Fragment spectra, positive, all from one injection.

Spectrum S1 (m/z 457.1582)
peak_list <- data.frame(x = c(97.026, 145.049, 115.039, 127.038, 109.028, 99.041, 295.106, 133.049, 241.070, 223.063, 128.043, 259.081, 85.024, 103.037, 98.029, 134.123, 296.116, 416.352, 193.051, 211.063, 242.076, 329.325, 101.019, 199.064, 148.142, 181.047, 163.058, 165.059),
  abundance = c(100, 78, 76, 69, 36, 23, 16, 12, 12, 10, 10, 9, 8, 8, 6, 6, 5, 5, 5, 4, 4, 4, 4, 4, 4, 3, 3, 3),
  assignment = c(NA, "C6H9O4+", "C5H7O3+", "C6H7O3+", "C6H5O2+", NA, "C11H19O9+ (loss of C6H10O5)", "C5H9O4+", "C11H13O6+", NA, NA, "C11H15O7+ (loss of C6H14O7)", NA, NA, NA, NA, NA, NA, "C10H9O4+", NA, NA, NA, NA, NA, NA, NA, NA, NA))
Annotation?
Ion formula C17H29O14+; adduct and structure open. Likely class: Organooxygen compounds. Observed at 173 s.

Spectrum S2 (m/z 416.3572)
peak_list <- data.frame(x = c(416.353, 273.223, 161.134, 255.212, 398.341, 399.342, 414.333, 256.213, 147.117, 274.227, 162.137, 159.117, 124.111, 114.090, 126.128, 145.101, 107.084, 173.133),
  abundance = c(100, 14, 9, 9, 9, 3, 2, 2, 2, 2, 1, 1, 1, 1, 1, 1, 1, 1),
  assignment = c("C27H46NO2+ precursor", "C19H29O+ (loss of C8H17NO)", "C12H17+", "C19H27+ (loss of C8H19NO2)", "C27H44NO+ (loss of H2O)", NA, NA, NA, "C11H15+", NA, NA, "C12H15+", "C8H14N+", "C6H12NO+", "C8H16N+", "C11H13+", "C8H11+", NA))
Which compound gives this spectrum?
[M+H]+ of C27H45NO2, probably Tomatidine, CC1CCC2(NC1)OC1CC3C4CCC5CC(O)CCC5(C)C4CCC3(C)C1C2C. Likely class: Steroids and steroid derivatives. Observed at 178 s.
Structure candidates for C27H45NO2 [M+H]+, most likely first: Tomatidine, CC1CCC2(NC1)OC1CC3C4CCC5CC(O)CCC5(C)C4CCC3(C)C1C2C 0.75; something else 0.25

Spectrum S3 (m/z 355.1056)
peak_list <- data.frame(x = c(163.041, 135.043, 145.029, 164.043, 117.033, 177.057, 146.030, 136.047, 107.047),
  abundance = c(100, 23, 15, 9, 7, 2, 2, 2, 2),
  assignment = c("C9H7O3+ caffeoyl acylium", "C8H7O2+", "C9H5O2+", NA, "C8H5O+", NA, NA, NA, NA))
Best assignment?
[M+H]+ of C16H18O9, probably Chlorogenic Acid, O=C(C=Cc1ccc(O)c(O)c1)OC1CC(O)(C(=O)O)CC(O)C1O. Likely class: Cinnamic acids and derivatives. Observed at 93 s.
Structure candidates for C16H18O9 [M+H]+, most likely first: Chlorogenic Acid, O=C(C=Cc1ccc(O)c(O)c1)OC1CC(O)(C(=O)O)CC(O)C1O 0.87; Cryptochlorogenic acid, O=C(C=Cc1ccc(O)c(O)c1)OC1C(O)CC(O)(C(=O)O)CC1O 0.04; something else 0.09

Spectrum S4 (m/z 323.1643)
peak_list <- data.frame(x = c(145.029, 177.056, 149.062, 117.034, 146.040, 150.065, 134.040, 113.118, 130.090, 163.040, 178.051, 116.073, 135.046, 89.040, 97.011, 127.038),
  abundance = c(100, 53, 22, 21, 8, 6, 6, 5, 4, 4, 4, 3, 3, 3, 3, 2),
  assignment = c("C9H5O2+ (loss of C7H18N2O3)", "C10H9O3+ (loss of C6H14N2O2)", NA, "C8H5O+", NA, NA, NA, NA, NA, NA, NA, NA, NA, NA, NA, NA))
What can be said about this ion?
Likely formula C16H22N2O5 ([M+H]+, ion C16H23N2O5+). Observed at 78 s.

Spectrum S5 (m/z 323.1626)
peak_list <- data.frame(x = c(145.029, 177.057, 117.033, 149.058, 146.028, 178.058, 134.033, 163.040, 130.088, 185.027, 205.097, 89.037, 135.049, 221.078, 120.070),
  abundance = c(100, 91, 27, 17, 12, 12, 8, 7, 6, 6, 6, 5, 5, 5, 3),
  assignment = c("C9H5O2+ (loss of C7H18N2O3)", NA, "C8H5O+", "C4H9N2O4+ (loss of C12H14O)", NA, NA, NA, "C9H7O3+ (loss of C7H16N2O2)", "C6H12NO2+ (loss of C10H11NO3)", NA, "C11H13N2O2+ (loss of C5H10O3)", "C7H5+", NA, "C12H13O4+ (loss of C4H10N2O)", NA))
Best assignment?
Likely formula C16H22N2O5 ([M+H]+, ion C16H23N2O5+). Observed at 75 s.

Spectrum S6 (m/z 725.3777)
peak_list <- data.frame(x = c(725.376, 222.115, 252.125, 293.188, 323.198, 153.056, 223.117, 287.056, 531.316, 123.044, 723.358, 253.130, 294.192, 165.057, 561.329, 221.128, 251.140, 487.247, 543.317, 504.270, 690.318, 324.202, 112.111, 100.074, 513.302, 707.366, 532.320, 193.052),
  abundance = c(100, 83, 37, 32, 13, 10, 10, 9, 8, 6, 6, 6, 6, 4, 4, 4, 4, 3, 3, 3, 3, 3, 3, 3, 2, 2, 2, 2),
  assignment = c("C38H53N4O10+ precursor", NA, "C13H18NO4+", NA, NA, "C8H9O3+", NA, NA, NA, "C7H7O2+", NA, NA, NA, NA, NA, "C12H17N2O2+", "C13H19N2O3+", NA, NA, NA, NA, NA, NA, NA, NA, NA, NA, NA))
What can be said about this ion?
Best ion formula, uncertain: C38H53N4O10+. Observed at 139 s.

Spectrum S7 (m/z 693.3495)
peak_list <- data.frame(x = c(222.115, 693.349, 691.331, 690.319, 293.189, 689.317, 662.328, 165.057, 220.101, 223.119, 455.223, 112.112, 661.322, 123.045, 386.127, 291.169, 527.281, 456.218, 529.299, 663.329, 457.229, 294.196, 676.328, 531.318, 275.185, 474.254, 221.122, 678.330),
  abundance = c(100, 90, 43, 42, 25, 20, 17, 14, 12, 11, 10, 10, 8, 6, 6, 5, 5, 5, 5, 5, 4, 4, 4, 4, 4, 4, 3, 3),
  assignment = c(NA, "C37H49N4O9+ precursor", NA, NA, NA, NA, NA, NA, NA, NA, NA, "C7H14N+", "C36H45N4O8+ (loss of CH4O)", "C7H7O2+", NA, NA, NA, NA, NA, NA, NA, NA, NA, NA, NA, NA, NA, NA))
Annotation?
[M+H]+ of C37H48N4O9, probably O=C(C=Cc1ccc(O)c(O)c1)NCCCN(CCCCNCCCNC(=O)CCc1ccc(O)c(O)c1)C(=O)CCc1ccc(O)c(O)c1. Likely class: Phenols. Observed at 120 s.
Structure candidates for C37H48N4O9 [M+H]+, most likely first: O=C(C=Cc1ccc(O)c(O)c1)NCCCN(CCCCNCCCNC(=O)CCc1ccc(O)c(O)c1)C(=O)CCc1ccc(O)c(O)c1 0.70; something else 0.30

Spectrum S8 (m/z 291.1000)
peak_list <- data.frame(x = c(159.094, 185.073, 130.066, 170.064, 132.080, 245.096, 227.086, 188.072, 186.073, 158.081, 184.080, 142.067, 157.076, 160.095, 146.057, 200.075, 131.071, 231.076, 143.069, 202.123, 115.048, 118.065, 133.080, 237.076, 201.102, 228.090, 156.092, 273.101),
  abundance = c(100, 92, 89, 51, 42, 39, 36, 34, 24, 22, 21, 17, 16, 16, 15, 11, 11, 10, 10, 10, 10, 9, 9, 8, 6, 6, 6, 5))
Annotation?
Ion formula C14H15N2O5+; adduct and structure open. Observed at 126 s.

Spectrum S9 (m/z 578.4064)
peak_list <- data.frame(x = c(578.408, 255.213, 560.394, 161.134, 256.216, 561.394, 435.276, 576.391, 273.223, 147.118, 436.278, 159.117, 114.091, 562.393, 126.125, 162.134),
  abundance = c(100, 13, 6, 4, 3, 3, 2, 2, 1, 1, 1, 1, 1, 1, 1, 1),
  assignment = c("C33H56NO7+ precursor", "C19H27+", "C33H54NO6+ (loss of H2O)", "C12H17+", NA, NA, "C25H39O6+ (loss of C8H17NO)", NA, "C19H29O+", "C11H15+", NA, "C12H15+", "C6H12NO+", NA, NA, NA))
Best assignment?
[M+H]+ of C33H55NO7; probably CC1CCC2(NC1)OC1CC3C4CCC5CC(OC6OC(CO)C(O)C(O)C6O)CCC5(C)C4CCC3(C)C1C2C or a near isomer. Likely class: Steroids and steroid derivatives. Observed at 160 s.
Structure candidates for C33H55NO7 [M+H]+, most likely first: CC1CCC2(NC1)OC1CC3C4CCC5CC(OC6OC(CO)C(O)C(O)C6O)CCC5(C)C4CCC3(C)C1C2C 0.71; something else 0.29

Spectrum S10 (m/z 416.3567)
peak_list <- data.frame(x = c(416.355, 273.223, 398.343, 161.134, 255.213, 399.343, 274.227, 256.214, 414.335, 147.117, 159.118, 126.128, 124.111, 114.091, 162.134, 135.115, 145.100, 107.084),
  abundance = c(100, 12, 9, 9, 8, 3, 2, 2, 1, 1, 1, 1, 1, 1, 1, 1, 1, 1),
  assignment = c("C27H46NO2+ precursor", "C19H29O+ (loss of C8H17NO)", "C27H44NO+ (loss of H2O)", "C12H17+", "C19H27+ (loss of C8H19NO2)", NA, NA, NA, NA, "C11H15+", "C12H15+", "C8H16N+", "C8H14N+", "C6H12NO+", NA, NA, "C11H13+", "C8H11+"))
Which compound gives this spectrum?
[M+H]+ of C27H45NO2, probably Tomatidine, CC1CCC2(NC1)OC1CC3C4CCC5CC(O)CCC5(C)C4CCC3(C)C1C2C. Likely class: Steroids and steroid derivatives. Observed at 175 s.
Structure candidates for C27H45NO2 [M+H]+, most likely first: Tomatidine, CC1CCC2(NC1)OC1CC3C4CCC5CC(O)CCC5(C)C4CCC3(C)C1C2C 0.75; something else 0.25

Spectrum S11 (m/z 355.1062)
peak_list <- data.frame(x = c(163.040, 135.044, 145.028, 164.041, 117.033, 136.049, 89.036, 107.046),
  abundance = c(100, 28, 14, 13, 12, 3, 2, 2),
  assignment = c("C9H7O3+ caffeoyl acylium", "C8H7O2+", "C9H5O2+", NA, "C8H5O+", NA, NA, NA))
What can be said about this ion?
[M+H]+ of C16H18O9, probably Chlorogenic Acid, O=C(C=Cc1ccc(O)c(O)c1)OC1CC(O)(C(=O)O)CC(O)C1O. Observed at 65 s.
Structure candidates for C16H18O9 [M+H]+, most likely first: Chlorogenic Acid, O=C(C=Cc1ccc(O)c(O)c1)OC1CC(O)(C(=O)O)CC(O)C1O 0.87; Cryptochlorogenic acid, O=C(C=Cc1ccc(O)c(O)c1)OC1C(O)CC(O)(C(=O)O)CC1O 0.04; something else 0.09

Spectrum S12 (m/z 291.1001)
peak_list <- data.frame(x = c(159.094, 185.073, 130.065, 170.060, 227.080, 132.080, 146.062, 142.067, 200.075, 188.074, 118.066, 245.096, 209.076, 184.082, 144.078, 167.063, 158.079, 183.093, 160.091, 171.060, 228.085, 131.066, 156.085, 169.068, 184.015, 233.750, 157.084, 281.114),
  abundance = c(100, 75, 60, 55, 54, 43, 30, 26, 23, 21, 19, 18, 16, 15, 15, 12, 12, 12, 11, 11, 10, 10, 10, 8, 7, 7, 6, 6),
  assignment = c(NA, "C11H9N2O+ (loss of C3H6O4)", "C9H8N+ (loss of C5H7NO5)", "C11H8NO+ (loss of C3H7NO4)", "C13H11N2O2+ (loss of CH2O2 + H2O)", "C9H10N+ (loss of C5H5NO5)", "C9H8NO+ (loss of C5H7NO4)", "C10H8N+ (loss of C4H7NO5)", NA, NA, "C8H8N+ (loss of C6H7NO5)", NA, NA, NA, NA, NA, NA, "C12H11N2+ (loss of C2H4O5)", NA, NA, NA, NA, NA, NA, NA, NA, NA, NA))
What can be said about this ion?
Ion formula C14H15N2O5+; adduct and structure open. Likely class: Carboxylic acids and derivatives. Observed at 123 s.

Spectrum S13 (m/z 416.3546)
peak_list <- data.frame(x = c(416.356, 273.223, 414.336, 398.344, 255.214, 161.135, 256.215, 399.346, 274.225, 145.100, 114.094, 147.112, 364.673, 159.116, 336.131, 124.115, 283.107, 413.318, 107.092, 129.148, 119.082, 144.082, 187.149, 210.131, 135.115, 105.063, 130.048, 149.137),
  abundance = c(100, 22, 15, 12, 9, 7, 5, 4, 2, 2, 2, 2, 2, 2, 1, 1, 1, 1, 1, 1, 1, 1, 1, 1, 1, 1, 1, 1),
  assignment = c("C27H46NO2+ precursor", "C19H29O+ (loss of C8H17NO)", NA, "C27H44NO+ (loss of H2O)", "C19H27+ (loss of C8H19NO2)", NA, NA, NA, NA, "C11H13+", NA, NA, NA, "C12H15+", NA, NA, NA, NA, NA, NA, NA, "C10H10N+", "C14H19+", NA, "C10H15+", NA, NA, NA))
What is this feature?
[M+H]+ of C27H45NO2, probably Tomatidine, CC1CCC2(NC1)OC1CC3C4CCC5CC(O)CCC5(C)C4CCC3(C)C1C2C. Likely class: Steroids and steroid derivatives. Observed at 161 s.
Structure candidates for C27H45NO2 [M+H]+, most likely first: Tomatidine, CC1CCC2(NC1)OC1CC3C4CCC5CC(O)CCC5(C)C4CCC3(C)C1C2C 0.71; something else 0.29

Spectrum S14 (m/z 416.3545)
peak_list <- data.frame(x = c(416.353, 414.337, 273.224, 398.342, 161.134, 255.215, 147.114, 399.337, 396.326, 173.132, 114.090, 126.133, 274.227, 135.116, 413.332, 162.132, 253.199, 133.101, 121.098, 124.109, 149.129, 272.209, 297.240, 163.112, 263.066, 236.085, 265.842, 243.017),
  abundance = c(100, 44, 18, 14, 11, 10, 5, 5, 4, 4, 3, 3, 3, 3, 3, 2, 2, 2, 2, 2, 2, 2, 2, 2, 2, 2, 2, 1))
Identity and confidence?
Tentatively Tomatidine, CC1CCC2(NC1)OC1CC3C4CCC5CC(O)CCC5(C)C4CCC3(C)C1C2C (C27H45NO2, [M+H]+). Observed at 196 s.

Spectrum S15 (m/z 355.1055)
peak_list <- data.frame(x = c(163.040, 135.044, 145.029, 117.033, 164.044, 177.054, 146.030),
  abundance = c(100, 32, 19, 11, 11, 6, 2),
  assignment = c("C9H7O3+ caffeoyl acylium", "C8H7O2+", "C9H5O2+", "C8H5O+", NA, "C10H9O3+ (loss of C6H10O6)", NA))
What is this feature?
[M+H]+ of C16H18O9, probably Chlorogenic Acid, O=C(C=Cc1ccc(O)c(O)c1)OC1CC(O)(C(=O)O)CC(O)C1O. Likely class: Cinnamic acids and derivatives. Observed at 87 s.
Structure candidates for C16H18O9 [M+H]+, most likely first: Chlorogenic Acid, O=C(C=Cc1ccc(O)c(O)c1)OC1CC(O)(C(=O)O)CC(O)C1O 0.87; Cryptochlorogenic acid, O=C(C=Cc1ccc(O)c(O)c1)OC1C(O)CC(O)(C(=O)O)CC1O 0.04; something else 0.09

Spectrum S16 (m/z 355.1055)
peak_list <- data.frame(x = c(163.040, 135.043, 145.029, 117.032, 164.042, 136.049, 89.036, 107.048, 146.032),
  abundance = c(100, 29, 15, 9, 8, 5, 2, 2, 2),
  assignment = c("C9H7O3+ caffeoyl acylium", "C8H7O2+", "C9H5O2+", "C8H5O+", NA, NA, NA, NA, NA))
What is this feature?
[M+H]+ of C16H18O9, probably Chlorogenic Acid, O=C(C=Cc1ccc(O)c(O)c1)OC1CC(O)(C(=O)O)CC(O)C1O. Likely class: Cinnamic acids and derivatives. Observed at 69 s.
Structure candidates for C16H18O9 [M+H]+, most likely first: Chlorogenic Acid, O=C(C=Cc1ccc(O)c(O)c1)OC1CC(O)(C(=O)O)CC(O)C1O 0.87; Cryptochlorogenic acid, O=C(C=Cc1ccc(O)c(O)c1)OC1C(O)CC(O)(C(=O)O)CC1O 0.04; something else 0.09

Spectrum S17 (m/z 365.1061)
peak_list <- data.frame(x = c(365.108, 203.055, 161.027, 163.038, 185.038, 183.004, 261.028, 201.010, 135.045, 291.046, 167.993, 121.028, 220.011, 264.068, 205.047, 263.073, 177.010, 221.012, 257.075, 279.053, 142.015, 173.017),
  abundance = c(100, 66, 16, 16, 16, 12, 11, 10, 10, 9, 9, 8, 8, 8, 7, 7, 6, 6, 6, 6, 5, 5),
  assignment = c("C12H22NaO11+ precursor", NA, NA, NA, NA, NA, NA, NA, "C8H7O2+", NA, NA, "C7H5O2+", NA, NA, NA, "C8H16NaO8+ (loss of C4H6O3)", NA, "C3H9O11+ (loss of C9H13Na)", NA, NA, NA, NA))
Best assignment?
Best ion formula, uncertain: C12H22NaO11+. A better scan would help confirm this. Observed at 56 s.

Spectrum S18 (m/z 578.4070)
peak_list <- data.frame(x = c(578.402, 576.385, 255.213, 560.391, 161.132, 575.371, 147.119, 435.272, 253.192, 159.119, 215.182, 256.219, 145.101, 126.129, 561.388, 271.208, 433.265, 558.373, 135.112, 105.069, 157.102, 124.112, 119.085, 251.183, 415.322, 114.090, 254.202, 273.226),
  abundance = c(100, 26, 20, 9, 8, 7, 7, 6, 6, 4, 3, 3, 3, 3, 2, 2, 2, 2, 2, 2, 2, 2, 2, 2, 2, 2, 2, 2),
  assignment = c("C33H56NO7+ precursor", NA, "C19H27+", "C33H54NO6+ (loss of H2O)", "C12H17+", NA, NA, "C25H39O6+ (loss of C8H17NO)", "C19H25+", NA, "C16H23+", NA, "C11H13+", "C8H16N+", NA, "C19H27O+", NA, NA, NA, "C8H9+", "C12H13+", "C8H14N+", "C9H11+", NA, "C27H43O3+ (loss of C6H13NO4)", "C6H12NO+", NA, NA))
Annotation?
Likely formula C33H55NO7 ([M+H]+, ion C33H56NO7+). A better scan would help confirm this. Observed at 167 s.
Structure candidates for C33H55NO7 [M+H]+, most likely first: CC1CCC2(NC1)OC1CC3C4CCC5CC(OC6OC(CO)C(O)C(O)C6O)CCC5(C)C4CCC3(C)C1C2C 0.38; Capsicastrine, CC1CCC(C(C)C2C(O)CC3C4CC=C5CC(OC6OC(CO)C(O)C(O)C6O)CCC5(C)C4CCC32C)NC1 0.16; something else 0.46

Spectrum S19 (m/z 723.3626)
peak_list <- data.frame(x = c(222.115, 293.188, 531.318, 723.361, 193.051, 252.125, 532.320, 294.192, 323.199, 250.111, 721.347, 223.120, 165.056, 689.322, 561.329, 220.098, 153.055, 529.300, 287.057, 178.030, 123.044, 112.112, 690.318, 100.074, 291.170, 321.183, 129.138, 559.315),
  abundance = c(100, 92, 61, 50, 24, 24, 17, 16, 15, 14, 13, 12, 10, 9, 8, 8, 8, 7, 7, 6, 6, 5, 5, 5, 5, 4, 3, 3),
  assignment = c(NA, NA, NA, "C38H51N4O10+ precursor", NA, "C13H18NO4+", NA, NA, NA, NA, NA, NA, "C9H9O3+", "C37H45N4O9+ (loss of CH6O)", NA, "C12H14NO3+", "C8H9O3+", NA, NA, NA, "C7H7O2+", "C7H14N+", NA, NA, NA, NA, NA, NA))
Annotation?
Best ion formula, uncertain: C38H51N4O10+. Observed at 141 s.

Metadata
Listed for the study as a whole: Solanum lycopersicum, Capsicum annuum, Solanum umbelliferum
MS platform: micrOTOF-Q II
Study design: Untargeted LC-MS/MS metabolomics of dissected aerial tissues of nightshade plants (tomato, pepper, bluewitch nightshade) to map metabolite distribution across plant parts for 3D ion maps. Tissue types such as leaf, stem, flower and fruit are compared.
Extract: ethyl acetate:methanol:water 2:2:1
Study: 3D Nightshades MTQ
